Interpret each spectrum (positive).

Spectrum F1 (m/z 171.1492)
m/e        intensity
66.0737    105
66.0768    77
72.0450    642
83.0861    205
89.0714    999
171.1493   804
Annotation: Low-mass fragments fit 89.0714 C3H9N2O+, 83.0861 C6H11+, 72.0450 C3H6NO+. No confident formula. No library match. RT 0.5 min.

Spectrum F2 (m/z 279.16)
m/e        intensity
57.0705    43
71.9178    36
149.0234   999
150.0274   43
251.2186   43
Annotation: No confident formula. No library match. RT 0.1 min.

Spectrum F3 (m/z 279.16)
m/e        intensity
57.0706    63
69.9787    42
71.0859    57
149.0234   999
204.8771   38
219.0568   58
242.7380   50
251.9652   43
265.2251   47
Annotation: Low-mass fragments fit 71.0859 C5H11+, 57.0706 C4H9+. No confident formula. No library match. RT 0.3 min.

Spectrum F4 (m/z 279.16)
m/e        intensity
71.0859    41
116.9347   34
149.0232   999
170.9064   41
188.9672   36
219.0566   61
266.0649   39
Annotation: No confident formula. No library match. RT 0.5 min.

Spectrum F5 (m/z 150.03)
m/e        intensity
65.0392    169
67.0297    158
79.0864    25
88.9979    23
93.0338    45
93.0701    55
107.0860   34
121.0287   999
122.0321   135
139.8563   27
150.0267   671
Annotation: Low-mass fragments fit 67.0297 C3H3N2+. No confident formula. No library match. RT 0.5 min.

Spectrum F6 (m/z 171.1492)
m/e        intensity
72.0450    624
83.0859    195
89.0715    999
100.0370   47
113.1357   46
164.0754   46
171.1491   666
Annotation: Low-mass fragments fit 89.0715 C3H9N2O+, 83.0859 C6H11+, 72.0450 C3H6NO+. No confident formula. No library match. RT 0.1 min.

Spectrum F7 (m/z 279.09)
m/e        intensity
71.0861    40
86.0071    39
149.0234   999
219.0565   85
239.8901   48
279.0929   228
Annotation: No confident formula. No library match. RT 0.1 min.

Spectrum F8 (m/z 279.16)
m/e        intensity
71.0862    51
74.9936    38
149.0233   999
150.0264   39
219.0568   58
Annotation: Low-mass fragments fit 71.0862 C5H11+. No confident formula. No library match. RT 0.6 min.

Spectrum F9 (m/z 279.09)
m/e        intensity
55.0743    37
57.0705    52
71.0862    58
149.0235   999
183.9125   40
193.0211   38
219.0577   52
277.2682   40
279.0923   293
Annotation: Low-mass fragments fit 71.0862 C5H11+, 57.0705 C4H9+. No confident formula. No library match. RT 0.5 min.

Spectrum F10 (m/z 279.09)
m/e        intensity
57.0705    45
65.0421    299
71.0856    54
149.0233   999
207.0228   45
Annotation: Low-mass fragments fit 71.0856 C5H11+. No confident formula. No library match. RT 0.3 min.

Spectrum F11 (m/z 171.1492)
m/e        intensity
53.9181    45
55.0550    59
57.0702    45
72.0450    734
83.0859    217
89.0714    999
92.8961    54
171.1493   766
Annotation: Low-mass fragments fit 89.0714 C3H9N2O+, 83.0859 C6H11+, 72.0450 C3H6NO+, 55.0550 C4H7+. No confident formula. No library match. RT 0.6 min.

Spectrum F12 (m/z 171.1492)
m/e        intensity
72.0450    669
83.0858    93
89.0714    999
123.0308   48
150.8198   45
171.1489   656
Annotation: Low-mass fragments fit 89.0714 C3H9N2O+, 83.0858 C6H11+, 72.0450 C3H6NO+. No confident formula. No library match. RT 0.4 min.

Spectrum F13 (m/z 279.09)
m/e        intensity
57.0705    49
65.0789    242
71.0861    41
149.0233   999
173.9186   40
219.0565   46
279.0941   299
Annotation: No confident formula. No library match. RT 0.6 min.

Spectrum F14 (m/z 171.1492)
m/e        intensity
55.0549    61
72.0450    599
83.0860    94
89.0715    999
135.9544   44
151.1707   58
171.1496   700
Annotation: Low-mass fragments fit 89.0715 C3H9N2O+, 83.0860 C6H11+, 72.0450 C3H6NO+, 55.0549 C4H7+. No confident formula. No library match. RT 0.3 min.

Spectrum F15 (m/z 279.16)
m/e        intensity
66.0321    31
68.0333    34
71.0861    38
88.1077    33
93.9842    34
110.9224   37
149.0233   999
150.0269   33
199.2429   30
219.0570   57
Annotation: No confident formula. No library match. RT 0.3 min.

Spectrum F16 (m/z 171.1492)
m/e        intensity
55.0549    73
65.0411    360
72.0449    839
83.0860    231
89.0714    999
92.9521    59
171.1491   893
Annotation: Low-mass fragments fit 89.0714 C3H9N2O+, 83.0860 C6H11+, 72.0449 C3H6NO+, 55.0549 C4H7+. No confident formula. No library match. RT 0.2 min.

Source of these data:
Organism: Euphorbiaceae
Instrument: Q-Exactive Plus
Preparation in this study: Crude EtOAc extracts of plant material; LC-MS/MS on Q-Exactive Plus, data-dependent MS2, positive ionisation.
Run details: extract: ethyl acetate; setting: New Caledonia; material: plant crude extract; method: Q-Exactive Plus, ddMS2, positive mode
Project: New Caledonian Euphorbiaceae part2
